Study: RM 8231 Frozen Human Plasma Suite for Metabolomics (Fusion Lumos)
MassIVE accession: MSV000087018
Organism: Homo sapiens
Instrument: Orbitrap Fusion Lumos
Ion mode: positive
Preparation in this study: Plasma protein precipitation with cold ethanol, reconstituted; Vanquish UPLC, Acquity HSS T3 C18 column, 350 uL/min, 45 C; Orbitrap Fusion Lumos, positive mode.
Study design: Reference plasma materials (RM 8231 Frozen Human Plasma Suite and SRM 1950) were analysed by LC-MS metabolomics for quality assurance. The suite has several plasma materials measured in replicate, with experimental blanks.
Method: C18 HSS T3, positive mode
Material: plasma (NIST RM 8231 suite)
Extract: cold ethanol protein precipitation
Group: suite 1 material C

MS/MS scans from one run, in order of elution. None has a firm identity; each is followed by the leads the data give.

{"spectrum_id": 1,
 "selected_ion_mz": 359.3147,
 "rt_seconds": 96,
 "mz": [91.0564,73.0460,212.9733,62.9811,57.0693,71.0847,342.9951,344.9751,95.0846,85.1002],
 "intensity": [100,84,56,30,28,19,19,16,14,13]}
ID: The ion is C21H43O4+. Much of the strong signal is not assigned to this ion.

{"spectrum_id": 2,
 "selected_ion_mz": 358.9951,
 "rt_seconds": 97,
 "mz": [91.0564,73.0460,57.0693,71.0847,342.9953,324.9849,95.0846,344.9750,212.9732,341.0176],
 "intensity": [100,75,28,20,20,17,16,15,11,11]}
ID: By mass alone: 95.0846 C7H11+, 71.0847 C5H11+, 57.0693 C4H9+. No formula scored well. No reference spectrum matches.

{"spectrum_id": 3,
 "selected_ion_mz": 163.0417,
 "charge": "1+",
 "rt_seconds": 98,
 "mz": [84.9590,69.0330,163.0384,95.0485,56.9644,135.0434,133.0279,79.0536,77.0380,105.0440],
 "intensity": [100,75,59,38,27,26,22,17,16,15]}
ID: By mass alone: 69.0330 C4H5O+. No formula scored well. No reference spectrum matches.

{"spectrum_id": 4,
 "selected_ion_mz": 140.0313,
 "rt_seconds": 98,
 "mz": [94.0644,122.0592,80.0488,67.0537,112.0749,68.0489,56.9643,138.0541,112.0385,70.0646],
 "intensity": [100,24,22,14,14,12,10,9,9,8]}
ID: Ion formula probably C6H6NO3+. Much of the strong signal is not assigned to this ion.

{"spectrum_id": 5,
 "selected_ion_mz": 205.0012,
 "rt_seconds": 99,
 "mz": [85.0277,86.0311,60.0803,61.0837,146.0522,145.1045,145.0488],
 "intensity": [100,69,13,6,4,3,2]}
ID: Reads as calcium adduct ion (CaC5H9O6+). This scan alone may not settle the call. (p = 0.77)

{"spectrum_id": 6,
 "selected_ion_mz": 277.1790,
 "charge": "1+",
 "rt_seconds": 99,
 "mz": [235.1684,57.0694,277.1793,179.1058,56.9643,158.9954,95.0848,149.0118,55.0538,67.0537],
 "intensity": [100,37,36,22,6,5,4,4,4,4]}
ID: Ion C17H25O3+, likely [M+H]+ of C17H24O3; structure open. (p = 0.79).
Ranked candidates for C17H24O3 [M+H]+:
(2,6-ditert-butyl-4-formylphenyl) acetate, CC(=O)Oc1c(C(C)(C)C)cc(C=O)cc1C(C)(C)C (29%)
(2,4-ditert-butyl-6-formylphenyl) acetate, CC(=O)Oc1c(C=O)cc(C(C)(C)C)cc1C(C)(C)C (5%)
(3,6-ditert-butyl-2-formylphenyl) acetate, CC(=O)Oc1c(C(C)(C)C)ccc(C(C)(C)C)c1C=O (3%)
CC(=O)OC=C1C=C(C(C)(C)C)C(=O)C(C(C)(C)C)=C1 (3%)
other (60%)
Peak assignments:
57.0694 = C4H9+
95.0848 = C7H11+
179.1058 = C11H15O2+
235.1684 = C15H23O2+
277.1793 = precursor

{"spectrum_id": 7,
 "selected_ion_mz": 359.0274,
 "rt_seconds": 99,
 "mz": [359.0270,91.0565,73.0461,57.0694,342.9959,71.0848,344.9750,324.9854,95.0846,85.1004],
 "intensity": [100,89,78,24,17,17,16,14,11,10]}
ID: By mass alone: 95.0846 C7H11+, 85.1004 C6H13+, 71.0848 C5H11+, 57.0694 C4H9+. No formula scored well. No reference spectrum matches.

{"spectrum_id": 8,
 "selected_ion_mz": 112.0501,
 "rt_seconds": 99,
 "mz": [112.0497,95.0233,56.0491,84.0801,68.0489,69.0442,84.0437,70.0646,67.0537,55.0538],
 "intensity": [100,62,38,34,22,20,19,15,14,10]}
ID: [M+H]+ of C4H5N3O; a weak lead is Cytosine, N=c1ccnc(O)[nH]1 or something close to it. (p = 0.61).
Ranked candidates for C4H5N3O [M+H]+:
Cytosine, N=c1ccnc(O)[nH]1 (42%)
1-hydroxypyrimidin-4-imine, N=c1ccn(O)cn1 (5%)
other (53%)
Peak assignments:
56.0491 = C3H6N+
69.0442 = C3H5N2+
95.0233 = C4H3N2O+
112.0497 = precursor

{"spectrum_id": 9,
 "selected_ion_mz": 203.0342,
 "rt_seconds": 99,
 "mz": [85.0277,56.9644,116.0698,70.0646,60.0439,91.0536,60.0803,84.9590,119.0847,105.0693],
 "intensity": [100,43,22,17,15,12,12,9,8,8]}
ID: By mass alone: 70.0646 C4H8N+, 60.0439 C2H6NO+. Possible markers: 70.0646 (proline immonium). No formula scored well. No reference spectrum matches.

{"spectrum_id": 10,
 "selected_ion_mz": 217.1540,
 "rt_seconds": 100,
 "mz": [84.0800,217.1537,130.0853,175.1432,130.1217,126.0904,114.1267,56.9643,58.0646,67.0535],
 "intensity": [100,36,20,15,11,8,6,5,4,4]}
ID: [M+H]+ of C10H20N2O3; best candidate, uncertain: N2-acetyl,N6,N6-dimethyllysine, CC(=O)NC(CCCCN(C)C)C(=O)O. (p = 0.69).
Ranked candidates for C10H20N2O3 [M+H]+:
N2-acetyl,N6,N6-dimethyllysine, CC(=O)NC(CCCCN(C)C)C(=O)O (69%)
other (31%)
Peak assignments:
84.0800 = C5H10N+
114.1267 = C7H16N+
126.0904 = C7H12NO+
130.0853 = C6H12NO2+
130.1217 = C7H16NO+
175.1432 = C8H19N2O2+
217.1537 = precursor

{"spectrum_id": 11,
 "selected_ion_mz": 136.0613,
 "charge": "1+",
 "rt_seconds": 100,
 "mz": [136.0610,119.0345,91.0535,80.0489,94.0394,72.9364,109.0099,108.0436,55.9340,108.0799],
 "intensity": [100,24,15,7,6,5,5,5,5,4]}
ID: The ion is C5H6N5+.

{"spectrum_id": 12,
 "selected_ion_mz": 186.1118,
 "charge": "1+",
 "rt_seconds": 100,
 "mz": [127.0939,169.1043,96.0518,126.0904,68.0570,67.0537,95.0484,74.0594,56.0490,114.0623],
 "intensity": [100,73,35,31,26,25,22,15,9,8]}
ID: The ion is C9H16NO3+. This scan alone may not settle the call. Much of the strong signal is not assigned to this ion.

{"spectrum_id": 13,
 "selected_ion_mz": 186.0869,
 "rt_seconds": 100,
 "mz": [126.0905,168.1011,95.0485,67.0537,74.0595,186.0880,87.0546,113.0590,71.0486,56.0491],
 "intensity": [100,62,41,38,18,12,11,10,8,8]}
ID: Ion formula probably C7H12N3O3+. The call may need more than this one scan.

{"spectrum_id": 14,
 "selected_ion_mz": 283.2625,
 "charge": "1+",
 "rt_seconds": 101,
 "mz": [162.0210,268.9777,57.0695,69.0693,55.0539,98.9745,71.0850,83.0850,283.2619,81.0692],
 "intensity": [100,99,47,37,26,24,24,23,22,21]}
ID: Ion C18H35O2+, likely [M+H]+ of C18H34O2; structure open. Much of the strong signal is not assigned to this ion.

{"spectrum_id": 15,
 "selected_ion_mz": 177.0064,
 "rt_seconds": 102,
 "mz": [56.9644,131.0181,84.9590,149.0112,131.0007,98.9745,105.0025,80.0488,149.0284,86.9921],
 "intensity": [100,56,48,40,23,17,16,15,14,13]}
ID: Reads as metal adduct ion. (p = 0.64)

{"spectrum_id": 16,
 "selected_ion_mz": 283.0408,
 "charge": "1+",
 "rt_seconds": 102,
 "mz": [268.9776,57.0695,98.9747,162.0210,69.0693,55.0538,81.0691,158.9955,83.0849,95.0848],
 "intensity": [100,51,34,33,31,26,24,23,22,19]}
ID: The ion is C8H15N2O5S2+. (p = 0.97).
Peak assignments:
55.0538 = C4H7+
57.0695 = C4H9+
69.0693 = C5H9+
81.0691 = C6H9+
83.0849 = C6H11+
95.0848 = C7H11+
98.9747 = H3O4S+
162.0210 = C5H8NO3S+

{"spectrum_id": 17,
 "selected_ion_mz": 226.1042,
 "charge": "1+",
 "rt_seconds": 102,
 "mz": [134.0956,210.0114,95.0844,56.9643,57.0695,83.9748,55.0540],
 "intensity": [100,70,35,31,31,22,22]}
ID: Ion formula probably C9H17NNaO4+. This ion alone may not settle the call. (p = 0.86).
Peak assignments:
55.0540 = C4H7+
57.0695 = C4H9+
95.0844 = C7H11+
134.0956 = C9H12N+

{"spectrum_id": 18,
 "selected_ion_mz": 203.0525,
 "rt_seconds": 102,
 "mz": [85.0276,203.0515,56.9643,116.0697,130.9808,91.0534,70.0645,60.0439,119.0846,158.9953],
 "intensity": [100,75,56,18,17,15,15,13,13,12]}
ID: By mass alone: 91.0534 C7H7+, 85.0276 C4H5O2+, 60.0439 C2H6NO+. No formula scored well. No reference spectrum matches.

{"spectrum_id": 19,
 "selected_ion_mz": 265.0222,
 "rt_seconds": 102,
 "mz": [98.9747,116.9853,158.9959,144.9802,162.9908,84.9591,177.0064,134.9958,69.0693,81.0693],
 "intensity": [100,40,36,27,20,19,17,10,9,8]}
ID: Reads as calcium adduct ion (CaC7H13O8+). This scan alone may not settle the call. (p = 0.90)

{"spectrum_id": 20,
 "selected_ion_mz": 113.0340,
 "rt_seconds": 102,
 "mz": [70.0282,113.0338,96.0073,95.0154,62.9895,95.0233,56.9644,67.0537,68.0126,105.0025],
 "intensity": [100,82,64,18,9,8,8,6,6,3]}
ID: [M+H]+ of C4H4N2O2; best candidate, uncertain: Uracil, O=c1cc[nH]c(=O)[nH]1. Class: Diazines. (p = 0.60).
Ranked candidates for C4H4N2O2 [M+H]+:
Uracil, O=c1cc[nH]c(=O)[nH]1 (60%)
other (40%)
Peak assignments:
68.0126 = C3H2NO+
70.0282 = C3H4NO+
95.0233 = C4H3N2O+
96.0073 = C4H2NO2+
113.0338 = precursor

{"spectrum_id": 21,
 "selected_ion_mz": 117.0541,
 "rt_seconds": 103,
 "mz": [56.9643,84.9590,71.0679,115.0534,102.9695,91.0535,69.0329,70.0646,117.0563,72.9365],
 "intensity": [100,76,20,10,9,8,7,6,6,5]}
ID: Ion formula probably C5H9O3+. The call may need more than this one scan. Much of the strong signal is not assigned to this ion.

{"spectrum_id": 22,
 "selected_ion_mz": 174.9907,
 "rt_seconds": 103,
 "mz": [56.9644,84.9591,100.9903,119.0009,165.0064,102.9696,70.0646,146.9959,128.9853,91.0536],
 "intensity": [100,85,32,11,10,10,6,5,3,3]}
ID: Reads as calcium adduct ion (CaC4H7O5+). (p = 0.93)

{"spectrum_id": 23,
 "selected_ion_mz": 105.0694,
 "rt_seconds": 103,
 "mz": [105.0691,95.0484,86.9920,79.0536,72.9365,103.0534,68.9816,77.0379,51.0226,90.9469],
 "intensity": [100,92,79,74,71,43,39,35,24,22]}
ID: Ion formula probably C8H9+.

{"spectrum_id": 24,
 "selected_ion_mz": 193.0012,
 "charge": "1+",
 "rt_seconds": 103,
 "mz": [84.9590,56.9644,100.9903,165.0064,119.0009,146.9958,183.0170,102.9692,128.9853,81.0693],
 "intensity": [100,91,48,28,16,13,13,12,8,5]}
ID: Reads as calcium adduct ion (CaC4H9O6+). (p = 0.77)

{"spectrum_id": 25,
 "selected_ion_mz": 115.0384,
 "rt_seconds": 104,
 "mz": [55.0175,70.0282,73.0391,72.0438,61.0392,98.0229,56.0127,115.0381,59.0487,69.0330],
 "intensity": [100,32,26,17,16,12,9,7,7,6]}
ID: Ion C5H7O3+, likely [M+H]+ of C5H6O3; structure open.

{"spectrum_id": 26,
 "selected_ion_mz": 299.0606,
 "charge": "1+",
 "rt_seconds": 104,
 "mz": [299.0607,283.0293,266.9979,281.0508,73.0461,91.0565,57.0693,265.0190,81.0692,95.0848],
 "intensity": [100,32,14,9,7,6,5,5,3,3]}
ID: By mass alone: 95.0848 C7H11+, 81.0692 C6H9+, 57.0693 C4H9+. No formula scored well. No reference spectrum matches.

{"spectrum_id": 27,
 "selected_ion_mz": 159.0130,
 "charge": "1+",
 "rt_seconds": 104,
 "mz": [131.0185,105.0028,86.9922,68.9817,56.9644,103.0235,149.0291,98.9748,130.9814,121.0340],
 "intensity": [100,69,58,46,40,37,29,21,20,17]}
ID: Reads as magnesium adduct ion (MgC4H7O5+). (p = 0.57)

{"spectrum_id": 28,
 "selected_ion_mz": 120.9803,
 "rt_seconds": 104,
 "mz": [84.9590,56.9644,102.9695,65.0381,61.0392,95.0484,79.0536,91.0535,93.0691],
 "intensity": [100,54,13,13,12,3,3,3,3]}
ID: Reads as calcium adduct ion (CaCH5O4+). (p = 0.56)

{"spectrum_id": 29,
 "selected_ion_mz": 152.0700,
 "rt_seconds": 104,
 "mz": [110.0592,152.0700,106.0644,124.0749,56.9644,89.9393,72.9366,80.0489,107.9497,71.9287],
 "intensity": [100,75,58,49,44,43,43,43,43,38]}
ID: Mass differences fit CO to 124.0749, C2H2O to 110.0592, CH2O2 to 106.0644. Candidate ion formulas, none certain: C8H10NO2+, score 0.77. Under C8H10NO2+: fragment formulas: 124.0749 C7H10NO+, 110.0592 C6H8NO+, 106.0644 C7H8N+, 80.0489 C5H6N+. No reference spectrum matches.

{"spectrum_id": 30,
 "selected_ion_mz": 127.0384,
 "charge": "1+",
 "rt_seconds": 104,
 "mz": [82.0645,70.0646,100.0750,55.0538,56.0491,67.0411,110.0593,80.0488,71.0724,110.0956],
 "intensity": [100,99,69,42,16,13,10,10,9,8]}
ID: By mass alone: 55.0538 C4H7+. No formula scored well. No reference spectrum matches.

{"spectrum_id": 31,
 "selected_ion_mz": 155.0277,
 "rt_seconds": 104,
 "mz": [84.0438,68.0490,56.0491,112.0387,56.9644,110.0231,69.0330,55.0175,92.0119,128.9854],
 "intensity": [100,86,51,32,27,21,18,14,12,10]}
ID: By mass alone: 69.0330 C4H5O+, 68.0490 C4H6N+, 56.0491 C3H6N+, 55.0175 C3H3O+. No formula scored well. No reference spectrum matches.

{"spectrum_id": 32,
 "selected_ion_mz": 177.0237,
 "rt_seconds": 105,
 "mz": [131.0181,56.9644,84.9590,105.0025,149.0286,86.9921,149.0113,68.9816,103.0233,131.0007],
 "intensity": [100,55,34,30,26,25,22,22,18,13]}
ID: Mass differences fit CO to 149.0286, CH2O2 to 131.0181, C2H2O3 to 103.0233. No formula scored well. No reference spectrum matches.

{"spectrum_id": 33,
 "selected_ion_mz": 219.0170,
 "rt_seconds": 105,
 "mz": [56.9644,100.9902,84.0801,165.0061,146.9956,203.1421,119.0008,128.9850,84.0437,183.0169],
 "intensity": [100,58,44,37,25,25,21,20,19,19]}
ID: Mass differences fit C6H10O5 to 56.9644. By mass alone: 84.0437 C4H6NO+. Possible markers: 84.0437 (glutamate or glutamine fragment). No formula scored well. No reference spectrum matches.

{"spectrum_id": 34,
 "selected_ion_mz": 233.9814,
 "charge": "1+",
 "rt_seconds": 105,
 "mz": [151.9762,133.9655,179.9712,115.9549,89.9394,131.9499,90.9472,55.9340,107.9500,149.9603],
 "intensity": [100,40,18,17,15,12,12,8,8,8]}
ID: Reads as inorganic or metal-containing ion. (p = 0.80)
